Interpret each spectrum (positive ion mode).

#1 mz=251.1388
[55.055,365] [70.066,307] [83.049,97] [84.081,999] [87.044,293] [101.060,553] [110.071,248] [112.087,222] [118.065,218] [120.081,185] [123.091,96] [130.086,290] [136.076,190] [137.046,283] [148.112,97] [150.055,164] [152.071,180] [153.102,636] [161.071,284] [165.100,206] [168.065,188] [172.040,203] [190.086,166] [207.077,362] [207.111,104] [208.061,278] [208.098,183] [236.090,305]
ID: Best ion formula, uncertain: C13H19N2O3+. Another ion of the same compound would help confirm this. Confidence 0.79. Elutes at 0.5 min.
Assigned peaks: 55.055 = C4H7+; 70.066 = C4H8N+; 83.049 = C5H7O+; 84.081 = C5H10N+; 87.044 = C4H7O2+; 101.060 = C5H9O2+; 118.065 = C8H8N+; 120.081 = C8H10N+; 123.091 = C7H11N2+; 130.086 = C6H12NO2+; 136.076 = C8H10NO+; 148.112 = C10H14N+; 150.055 = C8H8NO2+; 152.071 = C8H10NO2+ (loss of C5H9NO); 153.102 = C8H13N2O+ (loss of C5H6O2); 161.071 = C9H9N2O+ (loss of C4H10O2); 168.065 = C8H10NO3+ (loss of C5H9N); 190.086 = C11H12NO2+ (loss of C2H7NO); 207.077 = C10H11N2O3+ (loss of C3H8); 208.098 = C11H14NO3+ (loss of C2H5N)

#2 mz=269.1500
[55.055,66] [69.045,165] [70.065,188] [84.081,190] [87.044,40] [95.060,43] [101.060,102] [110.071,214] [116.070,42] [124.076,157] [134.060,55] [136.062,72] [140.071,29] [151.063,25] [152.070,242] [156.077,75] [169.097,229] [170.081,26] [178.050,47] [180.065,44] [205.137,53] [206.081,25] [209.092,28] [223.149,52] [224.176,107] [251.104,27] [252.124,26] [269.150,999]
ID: Best ion formula, uncertain: C13H21N2O4+. A better scan would help confirm this. Confidence 0.69. Elutes at 0.5 min.
Assigned peaks: 55.055 = C4H7+; 69.045 = C3H5N2+; 70.065 = C4H8N+; 84.081 = C5H10N+; 87.044 = C4H7O2+; 95.060 = C5H7N2+; 101.060 = C5H9O2+; 116.070 = C5H10NO2+; 124.076 = C7H10NO+; 134.060 = C8H8NO+; 140.071 = C7H10NO2+; 151.063 = C8H9NO2+•; 152.070 = C8H10NO2+; 169.097 = C8H13N2O2+; 170.081 = C8H12NO3+ (loss of C5H9NO); 180.065 = C9H10NO3+ (loss of C4H11NO); 206.081 = C11H12NO3+ (loss of C2H9NO); 209.092 = C10H13N2O3+ (loss of C3H8O); 252.124 = C13H18NO4+ (loss of NH3); 269.150 = precursor

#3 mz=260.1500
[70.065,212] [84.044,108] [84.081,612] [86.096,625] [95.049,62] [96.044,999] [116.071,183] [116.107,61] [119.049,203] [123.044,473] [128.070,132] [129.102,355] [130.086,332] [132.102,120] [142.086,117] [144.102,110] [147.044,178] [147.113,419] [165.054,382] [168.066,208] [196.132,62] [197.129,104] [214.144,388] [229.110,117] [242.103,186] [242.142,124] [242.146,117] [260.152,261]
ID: Best ion formula, uncertain: C12H22NO5+. A better scan would help confirm this. Confidence 0.67. Elutes at 0.5 min.
Assigned peaks: 70.065 = C4H8N+; 84.044 = C4H6NO+; 84.081 = C5H10N+; 86.096 = C5H12N+; 95.049 = C6H7O+; 96.044 = C5H6NO+; 116.071 = C5H10NO2+; 116.107 = C6H14NO+; 119.049 = C8H7O+; 123.044 = C7H7O2+; 128.070 = C6H10NO2+; 130.086 = C6H12NO2+; 132.102 = C6H14NO2+; 142.086 = C7H12NO2+; 144.102 = C7H14NO2+; 147.044 = C9H7O2+; 165.054 = C9H9O3+ (loss of C3H13NO2); 196.132 = C11H18NO2+ (loss of CH2O2 + H2O); 214.144 = C11H20NO3+ (loss of CH2O2); 260.152 = precursor

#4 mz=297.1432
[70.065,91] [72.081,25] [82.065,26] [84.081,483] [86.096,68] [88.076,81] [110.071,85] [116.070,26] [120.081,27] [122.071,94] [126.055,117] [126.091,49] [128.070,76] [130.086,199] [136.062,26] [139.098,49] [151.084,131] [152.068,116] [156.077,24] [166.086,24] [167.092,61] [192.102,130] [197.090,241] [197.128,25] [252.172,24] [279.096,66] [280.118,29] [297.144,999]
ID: C14H21N2O5+; most likely C14H20N2O5 as [M+H]+. No structure assigned. Class: Carboxylic acids and derivatives. A better scan would help confirm this. Confidence 0.86. Elutes at 0.5 min.
Assigned peaks: 70.065 = C4H8N+; 72.081 = C4H10N+; 82.065 = C5H8N+; 84.081 = C5H10N+; 86.096 = C5H12N+; 88.076 = C4H10NO+; 116.070 = C5H10NO2+; 120.081 = C8H10N+; 126.055 = C6H8NO2+; 126.091 = C7H12NO+; 128.070 = C6H10NO2+; 130.086 = C6H12NO2+; 166.086 = C9H12NO2+; 192.102 = C11H14NO2+; 197.128 = C10H17N2O2+; 280.118 = C14H18NO5+ (loss of NH3); 297.144 = precursor
Possible structures for C14H20N2O5 [M+H]+ (probability): CC(=O)NC(CCCCn1cc(O)c(=O)cc1C)C(=O)O (in silico) (6%); CC(=O)NC(CCCCn1ccc(=O)c(O)c1C)C(=O)O (in silico) (4%); CC(=O)NC(CCCCNCC(=O)c1ccco1)C(=O)O (in silico) (3%); something else (87%)

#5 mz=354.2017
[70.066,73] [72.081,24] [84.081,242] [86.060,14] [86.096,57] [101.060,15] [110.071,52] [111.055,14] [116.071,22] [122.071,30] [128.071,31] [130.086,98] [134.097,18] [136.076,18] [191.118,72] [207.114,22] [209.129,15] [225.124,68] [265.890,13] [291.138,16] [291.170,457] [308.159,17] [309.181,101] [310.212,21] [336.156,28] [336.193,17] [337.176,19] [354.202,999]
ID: Best ion formula, uncertain: C17H28N3O5+. The call may need more than this one scan. Confidence 0.50. Elutes at 0.5 min.
Assigned peaks: 70.066 = C4H8N+; 72.081 = C4H10N+; 84.081 = C5H10N+; 86.096 = C5H12N+; 110.071 = C5H8N3+; 116.071 = C5H10NO2+; 122.071 = C6H8N3+; 128.071 = C6H10NO2+; 130.086 = C6H12NO2+; 191.118 = C11H15N2O+; 207.114 = C11H15N2O2+; 225.124 = C11H17N2O3+; 291.170 = C16H23N2O3+ (loss of CH5NO2); 309.181 = C16H25N2O4+ (loss of CH3NO); 310.212 = C16H28N3O3+ (loss of CO2); 337.176 = C17H25N2O5+ (loss of NH3); 354.202 = precursor

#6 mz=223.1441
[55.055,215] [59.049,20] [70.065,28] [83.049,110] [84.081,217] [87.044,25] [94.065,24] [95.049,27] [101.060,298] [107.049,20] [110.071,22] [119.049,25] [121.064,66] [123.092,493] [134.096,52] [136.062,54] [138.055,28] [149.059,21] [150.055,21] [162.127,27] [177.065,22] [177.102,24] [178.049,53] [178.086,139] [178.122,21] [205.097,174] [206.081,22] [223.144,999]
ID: Best ion formula, uncertain: C12H19N2O2+. Confidence 0.64. Elutes at 0.5 min.
Assigned peaks: 55.055 = C4H7+; 59.049 = C3H7O+; 70.065 = C4H8N+; 83.049 = C5H7O+; 84.081 = C5H10N+; 87.044 = C4H7O2+; 94.065 = C6H8N+; 95.049 = C6H7O+; 101.060 = C5H9O2+; 107.049 = C7H7O+; 119.049 = C8H7O+; 121.064 = C8H9O+; 123.092 = C7H11N2+; 134.096 = C9H12N+ (loss of C3H7NO2); 138.055 = C7H8NO2+ (loss of C5H11N); 149.059 = C9H9O2+ (loss of C3H10N2); 150.055 = C8H8NO2+ (loss of C4H11N); 162.127 = C11H16N+ (loss of CH3NO2); 177.102 = C10H13N2O+ (loss of C2H6O); 178.086 = C10H12NO2+ (loss of C2H7N); 178.122 = C11H16NO+ (loss of CH3NO); 223.144 = precursor

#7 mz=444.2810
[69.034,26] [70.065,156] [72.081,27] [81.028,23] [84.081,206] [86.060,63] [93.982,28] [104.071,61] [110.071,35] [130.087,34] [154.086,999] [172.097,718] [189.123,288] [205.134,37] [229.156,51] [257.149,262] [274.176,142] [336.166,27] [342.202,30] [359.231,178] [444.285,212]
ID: Fragments with one fitting formula: 172.097 C8H14NO3+, 154.086 C8H12NO2+, 104.071 C4H10NO2+, 86.060 C4H8NO+, 84.081 C5H10N+, 70.065 C4H8N+. Elutes at 0.5 min.

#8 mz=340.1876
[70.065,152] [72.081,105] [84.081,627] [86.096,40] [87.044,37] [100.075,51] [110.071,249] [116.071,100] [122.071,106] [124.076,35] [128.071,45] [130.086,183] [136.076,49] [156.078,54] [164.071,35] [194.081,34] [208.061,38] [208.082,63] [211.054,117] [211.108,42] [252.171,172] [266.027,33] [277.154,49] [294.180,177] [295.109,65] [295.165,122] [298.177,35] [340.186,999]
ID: Best ion formula, uncertain: C16H26N3O5+. Confidence 0.83. Elutes at 0.5 min.
Assigned peaks: 70.065 = C4H8N+; 72.081 = C4H10N+; 84.081 = C5H10N+; 86.096 = C5H12N+; 87.044 = C4H7O2+; 100.075 = C5H10NO+; 110.071 = C5H8N3+; 116.071 = C5H10NO2+; 122.071 = C6H8N3+; 128.071 = C6H10NO2+; 130.086 = C6H12NO2+; 136.076 = C8H10NO+; 156.078 = C6H10N3O2+; 164.071 = C9H10NO2+; 194.081 = C10H12NO3+; 211.108 = C10H15N2O3+; 252.171 = C13H22N3O2+ (loss of C3H4O3); 277.154 = C15H21N2O3+ (loss of CH5NO2); 294.180 = C15H24N3O3+ (loss of CH2O2); 295.165 = C15H23N2O4+ (loss of CH3NO); 298.177 = C14H24N3O4+ (loss of C2H2O); 340.186 = precursor

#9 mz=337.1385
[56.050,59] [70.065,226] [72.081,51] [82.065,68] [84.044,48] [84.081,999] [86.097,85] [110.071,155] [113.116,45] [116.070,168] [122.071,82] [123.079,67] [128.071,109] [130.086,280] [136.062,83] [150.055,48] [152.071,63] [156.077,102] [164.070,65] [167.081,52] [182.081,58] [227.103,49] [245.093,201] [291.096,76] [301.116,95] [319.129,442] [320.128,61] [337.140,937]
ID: Best ion formula, uncertain: C16H21N2O6+. The call may need more than this one scan. Confidence 0.60. Elutes at 0.5 min.
Assigned peaks: 56.050 = C3H6N+; 70.065 = C4H8N+; 72.081 = C4H10N+; 82.065 = C5H8N+; 84.044 = C4H6NO+; 84.081 = C5H10N+; 86.097 = C5H12N+; 116.070 = C5H10NO2+; 128.071 = C6H10NO2+; 130.086 = C6H12NO2+; 150.055 = C8H8NO2+; 152.071 = C8H10NO2+; 164.070 = C9H10NO2+; 167.081 = C8H11N2O2+; 182.081 = C9H12NO3+; 227.103 = C10H15N2O4+; 291.096 = C14H15N2O5+ (loss of C2H6O); 319.129 = C16H19N2O5+ (loss of H2O); 337.140 = precursor

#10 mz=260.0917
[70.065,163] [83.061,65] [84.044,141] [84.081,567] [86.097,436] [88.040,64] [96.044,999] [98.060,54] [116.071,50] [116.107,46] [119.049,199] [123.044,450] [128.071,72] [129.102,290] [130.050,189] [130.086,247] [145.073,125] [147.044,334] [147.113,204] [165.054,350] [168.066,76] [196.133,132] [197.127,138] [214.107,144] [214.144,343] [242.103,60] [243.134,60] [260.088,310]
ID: Best ion formula, uncertain: C14H14NO4+. Confidence 0.56. Elutes at 0.5 min.
Assigned peaks: 70.065 = C4H8N+; 84.044 = C4H6NO+; 88.040 = C3H6NO2+; 96.044 = C5H6NO+; 98.060 = C5H8NO+; 119.049 = C8H7O+; 123.044 = C7H7O2+; 128.071 = C6H10NO2+; 130.050 = C5H8NO3+; 147.044 = C9H7O2+; 165.054 = C9H9O3+ (loss of C5H5NO); 168.066 = C8H10NO3+ (loss of C6H4O)
Possible structures for C14H14NO4 [M]+ (probability): O=C(O)C(Cc1ccc(O)cc1)[n+]1cccc(O)c1 (in silico) (12%); something else (88%)

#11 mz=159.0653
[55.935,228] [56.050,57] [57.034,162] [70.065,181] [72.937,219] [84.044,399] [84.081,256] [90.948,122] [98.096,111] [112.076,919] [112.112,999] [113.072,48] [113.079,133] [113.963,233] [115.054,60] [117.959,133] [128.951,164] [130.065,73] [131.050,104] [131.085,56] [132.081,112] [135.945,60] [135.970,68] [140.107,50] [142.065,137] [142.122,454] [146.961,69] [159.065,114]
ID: Fragments with one fitting formula: 84.044 C4H6NO+, 57.034 C3H5O+, 56.050 C3H6N+. Elutes at 0.6 min.

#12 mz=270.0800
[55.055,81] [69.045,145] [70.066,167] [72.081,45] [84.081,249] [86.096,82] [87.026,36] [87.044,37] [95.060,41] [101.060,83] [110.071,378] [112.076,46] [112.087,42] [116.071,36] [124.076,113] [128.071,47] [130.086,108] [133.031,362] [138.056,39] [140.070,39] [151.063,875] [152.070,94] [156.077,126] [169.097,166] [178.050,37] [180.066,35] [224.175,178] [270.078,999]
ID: Fragments with one fitting formula: 130.086 C6H12NO2+, 128.071 C6H10NO2+, 124.076 C7H10NO+, 112.076 C6H10NO+, 101.060 C5H9O2+, 86.096 C5H12N+, 84.081 C5H10N+, 72.081 C4H10N+, 70.066 C4H8N+, 69.045 C3H5N2+, 55.055 C4H7+. Elutes at 0.6 min.

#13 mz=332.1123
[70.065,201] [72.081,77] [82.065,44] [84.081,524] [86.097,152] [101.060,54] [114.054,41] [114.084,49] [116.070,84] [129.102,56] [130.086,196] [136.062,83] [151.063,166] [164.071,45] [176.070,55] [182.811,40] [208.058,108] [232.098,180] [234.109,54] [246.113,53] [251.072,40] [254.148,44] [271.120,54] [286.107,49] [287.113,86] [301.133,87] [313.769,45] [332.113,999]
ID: Best ion formula, uncertain: C17H18NO6+. Confidence 0.53. Elutes at 0.6 min.
Assigned peaks: 70.065 = C4H8N+; 72.081 = C4H10N+; 82.065 = C5H8N+; 84.081 = C5H10N+; 86.097 = C5H12N+; 101.060 = C5H9O2+; 114.054 = C5H8NO2+; 116.070 = C5H10NO2+; 130.086 = C6H12NO2+; 151.063 = C8H9NO2+•; 164.071 = C9H10NO2+; 176.070 = C10H10NO2+; 232.098 = C13H14NO3+; 246.113 = C14H16NO3+ (loss of C3H2O3); 271.120 = C16H17NO3+•; 286.107 = C16H16NO4+ (loss of CH2O2); 332.113 = precursor

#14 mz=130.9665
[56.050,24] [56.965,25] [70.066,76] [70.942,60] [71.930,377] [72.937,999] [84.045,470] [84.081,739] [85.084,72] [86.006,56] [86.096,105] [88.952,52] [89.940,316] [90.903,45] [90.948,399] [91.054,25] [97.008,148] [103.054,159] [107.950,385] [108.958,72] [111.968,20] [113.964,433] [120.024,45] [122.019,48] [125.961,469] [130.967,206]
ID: Reads as inorganic or metal-containing ion. Confidence 0.80. Elutes at 0.6 min.

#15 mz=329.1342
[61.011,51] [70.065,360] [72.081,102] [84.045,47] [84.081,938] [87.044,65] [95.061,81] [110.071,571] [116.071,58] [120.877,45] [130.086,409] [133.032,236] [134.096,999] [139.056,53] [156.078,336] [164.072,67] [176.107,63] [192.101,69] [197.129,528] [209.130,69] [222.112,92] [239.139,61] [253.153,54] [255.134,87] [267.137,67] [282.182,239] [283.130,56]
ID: Best ion formula, uncertain: C14H21N2O7+. Another ion of the same compound would help confirm this. Confidence 0.62. Elutes at 0.6 min.
Assigned peaks: 70.065 = C4H8N+; 72.081 = C4H10N+; 84.045 = C4H6NO+; 84.081 = C5H10N+; 87.044 = C4H7O2+; 95.061 = C5H7N2+; 116.071 = C5H10NO2+; 130.086 = C6H12NO2+; 134.096 = C9H12N+; 176.107 = C11H14NO+; 192.101 = C11H14NO2+; 197.129 = C10H17N2O2+; 222.112 = C12H16NO3+; 239.139 = C12H19N2O3+ (loss of C2H2O4); 255.134 = C12H19N2O4+ (loss of C2H2O3); 283.130 = C13H19N2O5+ (loss of CH2O2)

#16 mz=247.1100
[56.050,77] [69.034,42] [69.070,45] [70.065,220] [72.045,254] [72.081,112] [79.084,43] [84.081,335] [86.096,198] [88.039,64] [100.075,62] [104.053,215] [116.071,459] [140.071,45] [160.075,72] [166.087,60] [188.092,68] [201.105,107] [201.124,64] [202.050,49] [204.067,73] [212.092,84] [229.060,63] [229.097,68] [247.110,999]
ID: Tentatively Methionylproline, CSCCC(N)C(=O)N1CCCC1C(=O)O or a related isomer (C10H18N2O3S, [M+H]+). Class: Carboxylic acids and derivatives. A better scan would help confirm this. Confidence 0.66. Elutes at 0.6 min.
Assigned peaks: 56.050 = C3H6N+; 69.034 = C4H5O+; 69.070 = C5H9+; 70.065 = C4H8N+; 72.045 = C3H6NO+; 72.081 = C4H10N+; 84.081 = C5H10N+; 86.096 = C5H12N+; 88.039 = C3H6NO2+; 100.075 = C5H10NO+; 104.053 = C4H10NS+; 116.071 = C5H10NO2+; 140.071 = C7H10NO2+; 160.075 = C10H10NO+ (loss of H9NO2S); 166.087 = C9H12NO2+ (loss of CH7NOS); 201.105 = C9H17N2OS+ (loss of CH2O2); 201.124 = C9H17N2O3+ (loss of CH2S); 247.110 = precursor
Possible structures for C10H18N2O3S [M+H]+ (probability): Methionylproline, CSCCC(N)C(=O)N1CCCC1C(=O)O (66%); something else (34%)

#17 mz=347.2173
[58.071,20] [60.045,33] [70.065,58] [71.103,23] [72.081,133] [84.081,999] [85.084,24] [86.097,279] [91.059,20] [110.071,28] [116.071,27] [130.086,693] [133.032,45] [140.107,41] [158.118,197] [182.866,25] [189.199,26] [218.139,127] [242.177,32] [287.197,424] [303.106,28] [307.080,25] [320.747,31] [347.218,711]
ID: C16H31N2O6+; most likely C16H30N2O6 as [M+H]+. No structure assigned. Class: Carboxylic acids and derivatives. Confidence 0.72. Elutes at 0.6 min.
Assigned peaks: 70.065 = C4H8N+; 72.081 = C4H10N+; 84.081 = C5H10N+; 86.097 = C5H12N+; 130.086 = C6H12NO2+; 140.107 = C8H14NO+; 158.118 = C8H16NO2+; 218.139 = C10H20NO4+; 287.197 = C14H27N2O4+ (loss of C2H4O2); 347.218 = precursor

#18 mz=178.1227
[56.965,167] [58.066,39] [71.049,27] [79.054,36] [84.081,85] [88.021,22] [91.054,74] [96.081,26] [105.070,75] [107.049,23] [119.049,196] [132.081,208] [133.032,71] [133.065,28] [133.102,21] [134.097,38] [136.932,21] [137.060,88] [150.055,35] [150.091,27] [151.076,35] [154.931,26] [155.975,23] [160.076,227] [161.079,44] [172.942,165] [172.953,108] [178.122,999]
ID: Best ion formula, uncertain: C11H16NO+. A better scan would help confirm this. Elutes at 0.6 min.

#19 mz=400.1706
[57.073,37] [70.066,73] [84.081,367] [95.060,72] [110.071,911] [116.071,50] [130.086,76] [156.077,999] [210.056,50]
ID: Tentative formulas, best first: C17H26N3O8+, score 0.69. If right, neutral C17H25N3O8, [M+H]+. If C17H26N3O8+: main product ions: 156.077 C6H10N3O2+, 130.086 C6H12NO2+, 116.071 C5H10NO2+, 110.071 C5H8N3+, 95.060 C5H7N2+, 84.081 C5H10N+, 70.066 C4H8N+. Elutes at 0.6 min.

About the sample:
Source: Mus musculus
MS platform: Q Exactive
Strain: C57BL/6N
Material: stool
Sleep: sleep deprivation
Latitude and longitude as deposited: 42.06 N, 87.67 W
Extract: methanol-water (1:1)
Treatment: MV
Time: post stress
Method: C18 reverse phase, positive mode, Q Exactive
Data set: ONR Primary - Stool
Tags: sleep, GNPS, ONR, Stool, Metabolomics
MassIVE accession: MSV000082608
